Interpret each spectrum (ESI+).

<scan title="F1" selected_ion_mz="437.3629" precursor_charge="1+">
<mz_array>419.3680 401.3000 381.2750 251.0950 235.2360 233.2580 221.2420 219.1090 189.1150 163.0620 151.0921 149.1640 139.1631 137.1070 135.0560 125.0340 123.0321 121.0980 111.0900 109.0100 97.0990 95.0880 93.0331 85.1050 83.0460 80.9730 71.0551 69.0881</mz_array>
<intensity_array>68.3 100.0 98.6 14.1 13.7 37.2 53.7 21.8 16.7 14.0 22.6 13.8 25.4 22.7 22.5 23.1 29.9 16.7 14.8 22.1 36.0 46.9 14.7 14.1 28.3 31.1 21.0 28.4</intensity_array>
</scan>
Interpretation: Unassigned. It comes off at 20.0 min.

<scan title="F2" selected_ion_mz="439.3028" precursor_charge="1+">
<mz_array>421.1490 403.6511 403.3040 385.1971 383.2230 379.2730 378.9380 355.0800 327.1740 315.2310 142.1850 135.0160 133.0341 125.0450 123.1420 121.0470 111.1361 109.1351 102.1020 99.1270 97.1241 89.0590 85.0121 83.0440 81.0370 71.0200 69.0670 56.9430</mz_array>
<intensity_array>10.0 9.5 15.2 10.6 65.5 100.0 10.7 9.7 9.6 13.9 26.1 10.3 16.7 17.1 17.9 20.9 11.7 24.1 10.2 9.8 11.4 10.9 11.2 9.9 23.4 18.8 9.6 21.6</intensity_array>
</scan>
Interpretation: No confident match or formula. It comes off at 20.0 min.

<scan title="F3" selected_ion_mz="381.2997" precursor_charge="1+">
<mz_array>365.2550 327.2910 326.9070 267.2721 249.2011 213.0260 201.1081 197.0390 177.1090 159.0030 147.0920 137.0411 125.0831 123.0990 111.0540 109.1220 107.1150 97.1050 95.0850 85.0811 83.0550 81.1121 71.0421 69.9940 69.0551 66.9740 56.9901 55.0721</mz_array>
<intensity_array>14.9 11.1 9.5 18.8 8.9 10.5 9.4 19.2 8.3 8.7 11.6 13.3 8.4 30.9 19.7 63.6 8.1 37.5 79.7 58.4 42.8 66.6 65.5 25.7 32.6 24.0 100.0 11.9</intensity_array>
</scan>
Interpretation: Tentative composition C23H41O4+. Much of the strong signal is not assigned to this ion. It comes off at 20.0 min.

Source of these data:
Organism: Homo sapiens
Instrument: Orbitrap Eclipse
Material: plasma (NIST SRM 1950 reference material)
Method: MS/MS in quadrupole linear ion trap
Project: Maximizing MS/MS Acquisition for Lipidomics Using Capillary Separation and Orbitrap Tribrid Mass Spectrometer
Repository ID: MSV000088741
